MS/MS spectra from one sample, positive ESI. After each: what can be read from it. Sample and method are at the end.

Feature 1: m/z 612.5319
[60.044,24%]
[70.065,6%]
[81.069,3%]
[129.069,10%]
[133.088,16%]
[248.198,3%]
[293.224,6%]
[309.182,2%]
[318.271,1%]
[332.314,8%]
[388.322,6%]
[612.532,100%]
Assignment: Low-mass fragments fit 129.069 C10H9+, 70.065 C4H8N+, 60.044 C2H6NO+. Possible markers: 70.065 (proline immonium). Retention 12.2 min.

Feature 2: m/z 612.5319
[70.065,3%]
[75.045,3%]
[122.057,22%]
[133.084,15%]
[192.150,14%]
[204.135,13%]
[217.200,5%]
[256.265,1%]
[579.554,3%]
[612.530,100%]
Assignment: Low-mass fragments fit 75.045 C3H7O2+, 70.065 C4H8N+. Retention 12.2 min.

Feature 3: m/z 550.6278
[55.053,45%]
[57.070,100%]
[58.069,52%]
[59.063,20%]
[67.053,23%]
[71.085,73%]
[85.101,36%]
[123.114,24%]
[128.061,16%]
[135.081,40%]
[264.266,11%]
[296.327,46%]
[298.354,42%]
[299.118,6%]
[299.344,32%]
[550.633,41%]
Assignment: Main product ions: 85.101 C6H13+, 71.085 C5H11+, 57.070 C4H9+, 55.053 C4H7+. Best ion formula, uncertain: C38H80N+. Retention 12.2 min.

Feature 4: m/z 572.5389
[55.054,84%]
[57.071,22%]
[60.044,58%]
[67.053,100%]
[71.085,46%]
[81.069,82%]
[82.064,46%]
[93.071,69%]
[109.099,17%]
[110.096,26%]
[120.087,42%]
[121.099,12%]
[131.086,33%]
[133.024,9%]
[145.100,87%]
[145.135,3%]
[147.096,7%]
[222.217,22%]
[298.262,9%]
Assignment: Peaks explained: 67.053 C5H7+, 55.054 C4H7+. A weak lead: NAE 36:4, C38H69NO2, [M+H]+. Retention 12.2 min.

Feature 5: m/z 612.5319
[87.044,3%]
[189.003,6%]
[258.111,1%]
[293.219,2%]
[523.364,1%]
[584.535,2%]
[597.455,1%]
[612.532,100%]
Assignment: Mass differences fit CO to 584.535. Low-mass fragments fit 87.044 C4H7O2+. Retention 12.3 min.

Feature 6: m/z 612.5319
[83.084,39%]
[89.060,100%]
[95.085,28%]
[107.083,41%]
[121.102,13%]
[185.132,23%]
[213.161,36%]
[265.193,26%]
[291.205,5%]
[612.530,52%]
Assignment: Low-mass fragments fit 121.102 C9H13+, 95.085 C7H11+, 89.060 C4H9O2+. Possible markers: 89.060 (polyethylene glycol unit). Retention 12.3 min.

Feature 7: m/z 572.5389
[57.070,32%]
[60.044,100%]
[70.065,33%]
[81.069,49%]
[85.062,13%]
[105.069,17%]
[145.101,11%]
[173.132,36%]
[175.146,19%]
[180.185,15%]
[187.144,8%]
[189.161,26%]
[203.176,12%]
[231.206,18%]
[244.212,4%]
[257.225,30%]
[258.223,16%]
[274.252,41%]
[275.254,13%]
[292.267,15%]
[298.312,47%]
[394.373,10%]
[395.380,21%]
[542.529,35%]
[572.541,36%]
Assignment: Best ion formula, uncertain: C38H70NO2+. This scan alone may not settle the call. Retention 12.3 min.

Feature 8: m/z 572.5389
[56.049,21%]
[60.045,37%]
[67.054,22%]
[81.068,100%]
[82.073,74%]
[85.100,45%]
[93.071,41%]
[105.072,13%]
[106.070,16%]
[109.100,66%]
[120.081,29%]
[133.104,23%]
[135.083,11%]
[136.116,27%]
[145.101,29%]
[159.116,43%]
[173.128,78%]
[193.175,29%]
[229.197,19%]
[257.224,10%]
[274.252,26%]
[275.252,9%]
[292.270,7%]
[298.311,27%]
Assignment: Best ion formula, uncertain: C38H70NO2+. This scan alone may not settle the call. Retention 12.3 min.

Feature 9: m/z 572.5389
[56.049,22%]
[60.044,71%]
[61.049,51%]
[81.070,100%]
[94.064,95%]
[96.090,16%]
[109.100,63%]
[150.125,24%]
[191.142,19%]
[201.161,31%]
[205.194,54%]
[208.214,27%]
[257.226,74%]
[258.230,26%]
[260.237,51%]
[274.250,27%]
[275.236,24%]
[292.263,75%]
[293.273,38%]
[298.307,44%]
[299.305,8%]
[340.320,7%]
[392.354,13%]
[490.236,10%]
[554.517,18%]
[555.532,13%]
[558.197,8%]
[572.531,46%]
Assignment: Best ion formula, uncertain: C38H70NO2+. This scan alone may not settle the call. Retention 12.3 min.

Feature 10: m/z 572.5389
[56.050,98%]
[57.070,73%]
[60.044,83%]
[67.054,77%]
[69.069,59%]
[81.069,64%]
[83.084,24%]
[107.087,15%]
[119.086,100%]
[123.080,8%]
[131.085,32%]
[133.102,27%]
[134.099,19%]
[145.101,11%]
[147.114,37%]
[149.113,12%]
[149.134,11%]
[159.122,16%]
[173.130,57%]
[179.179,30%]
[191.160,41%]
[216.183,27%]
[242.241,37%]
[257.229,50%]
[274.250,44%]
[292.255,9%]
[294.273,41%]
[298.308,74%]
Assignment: Fragments: 119.086 C9H11+, 67.054 C5H7+. Best ion formula, uncertain: C38H70NO2+. Retention 12.3 min.

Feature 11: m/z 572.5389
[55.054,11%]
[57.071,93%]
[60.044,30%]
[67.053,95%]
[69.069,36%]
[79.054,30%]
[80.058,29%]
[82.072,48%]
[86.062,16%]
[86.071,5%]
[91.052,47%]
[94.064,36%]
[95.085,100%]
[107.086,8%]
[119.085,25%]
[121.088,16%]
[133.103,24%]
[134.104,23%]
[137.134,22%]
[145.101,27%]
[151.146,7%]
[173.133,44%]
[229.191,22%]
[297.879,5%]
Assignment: Best ion formula, uncertain: C38H70NO2+. This scan alone may not settle the call. Retention 12.3 min.

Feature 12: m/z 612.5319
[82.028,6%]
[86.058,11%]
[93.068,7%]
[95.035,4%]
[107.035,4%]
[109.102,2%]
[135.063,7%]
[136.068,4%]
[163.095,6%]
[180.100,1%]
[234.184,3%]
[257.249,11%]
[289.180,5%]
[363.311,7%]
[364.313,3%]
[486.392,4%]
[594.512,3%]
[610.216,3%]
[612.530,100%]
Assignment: Low-mass fragments fit 95.035 C3H3N4+, 82.028 C4H4NO+. Retention 12.4 min.

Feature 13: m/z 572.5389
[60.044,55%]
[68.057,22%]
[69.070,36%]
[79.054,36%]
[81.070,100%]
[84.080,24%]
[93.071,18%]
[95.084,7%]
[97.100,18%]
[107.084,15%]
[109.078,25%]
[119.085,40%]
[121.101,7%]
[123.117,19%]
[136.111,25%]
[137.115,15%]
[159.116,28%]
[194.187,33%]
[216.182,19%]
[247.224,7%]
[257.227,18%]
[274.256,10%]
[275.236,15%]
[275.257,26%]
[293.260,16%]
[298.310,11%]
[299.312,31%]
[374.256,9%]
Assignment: Best ion formula, uncertain: C38H70NO2+. This scan alone may not settle the call. Retention 12.4 min.

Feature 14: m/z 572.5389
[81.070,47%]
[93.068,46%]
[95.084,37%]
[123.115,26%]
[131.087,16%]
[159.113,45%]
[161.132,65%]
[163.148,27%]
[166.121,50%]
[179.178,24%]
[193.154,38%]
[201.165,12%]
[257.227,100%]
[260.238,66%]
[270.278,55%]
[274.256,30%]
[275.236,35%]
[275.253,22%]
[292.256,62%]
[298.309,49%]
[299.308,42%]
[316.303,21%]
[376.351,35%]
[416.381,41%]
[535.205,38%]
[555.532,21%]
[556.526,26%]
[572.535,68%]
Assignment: Formula candidates: C38H70NO2+ 0.62. Assuming C38H70NO2+: fragment formulas: 260.238 C18H30N+, 257.227 C19H29+, 161.132 C12H17+. Retention 12.4 min.

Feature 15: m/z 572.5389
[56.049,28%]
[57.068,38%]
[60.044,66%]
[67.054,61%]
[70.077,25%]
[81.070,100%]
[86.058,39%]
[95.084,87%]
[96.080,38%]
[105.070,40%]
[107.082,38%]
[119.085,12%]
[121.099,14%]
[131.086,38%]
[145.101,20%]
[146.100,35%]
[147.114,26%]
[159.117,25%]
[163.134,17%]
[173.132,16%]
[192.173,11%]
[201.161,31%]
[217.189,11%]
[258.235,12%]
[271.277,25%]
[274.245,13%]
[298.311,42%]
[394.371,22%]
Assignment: Best ion formula, uncertain: C38H70NO2+. This scan alone may not settle the call. Retention 12.4 min.

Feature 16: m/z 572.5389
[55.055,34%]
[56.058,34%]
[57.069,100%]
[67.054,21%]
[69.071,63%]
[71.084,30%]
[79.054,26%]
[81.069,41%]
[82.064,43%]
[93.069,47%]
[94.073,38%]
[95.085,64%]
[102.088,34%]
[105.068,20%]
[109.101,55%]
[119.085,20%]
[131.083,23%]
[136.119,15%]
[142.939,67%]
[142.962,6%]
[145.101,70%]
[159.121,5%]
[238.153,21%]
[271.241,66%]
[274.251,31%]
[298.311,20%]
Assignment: Fragments: 271.241 C20H31+, 145.101 C11H13+, 109.101 C8H13+, 95.085 C7H11+, 93.069 C7H9+, 57.069 C4H9+. Best ion formula, uncertain: C38H70NO2+. Retention 12.4 min.

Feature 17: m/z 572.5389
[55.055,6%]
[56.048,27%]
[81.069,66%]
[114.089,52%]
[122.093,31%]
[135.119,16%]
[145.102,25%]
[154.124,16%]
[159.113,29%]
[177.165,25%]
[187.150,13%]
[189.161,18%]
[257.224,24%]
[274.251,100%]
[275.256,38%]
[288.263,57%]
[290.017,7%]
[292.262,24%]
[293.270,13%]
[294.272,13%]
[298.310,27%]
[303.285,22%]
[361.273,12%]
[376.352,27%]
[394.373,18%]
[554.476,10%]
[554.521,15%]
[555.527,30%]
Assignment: Best ion formula, uncertain: C38H70NO2+. This scan alone may not settle the call. Retention 12.4 min.

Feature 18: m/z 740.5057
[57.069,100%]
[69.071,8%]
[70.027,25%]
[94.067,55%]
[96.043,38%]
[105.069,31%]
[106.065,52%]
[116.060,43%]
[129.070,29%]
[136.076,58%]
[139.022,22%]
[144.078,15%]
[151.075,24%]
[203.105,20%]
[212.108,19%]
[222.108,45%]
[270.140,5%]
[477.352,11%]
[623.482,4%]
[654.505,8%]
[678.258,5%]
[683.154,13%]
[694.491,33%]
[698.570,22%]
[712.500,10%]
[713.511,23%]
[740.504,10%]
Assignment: Low-mass fragments fit 129.070 C10H9+, 106.065 C7H8N+, 57.069 C4H9+. Retention 12.5 min.

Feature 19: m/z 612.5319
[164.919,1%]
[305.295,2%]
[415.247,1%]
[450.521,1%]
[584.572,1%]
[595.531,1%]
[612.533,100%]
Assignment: Reads as inorganic or metal-containing ion. Retention 12.5 min.

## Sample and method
Organism or sample type: Tunicata
MS platform: 6545 Q-TOF LC/MS
Preparation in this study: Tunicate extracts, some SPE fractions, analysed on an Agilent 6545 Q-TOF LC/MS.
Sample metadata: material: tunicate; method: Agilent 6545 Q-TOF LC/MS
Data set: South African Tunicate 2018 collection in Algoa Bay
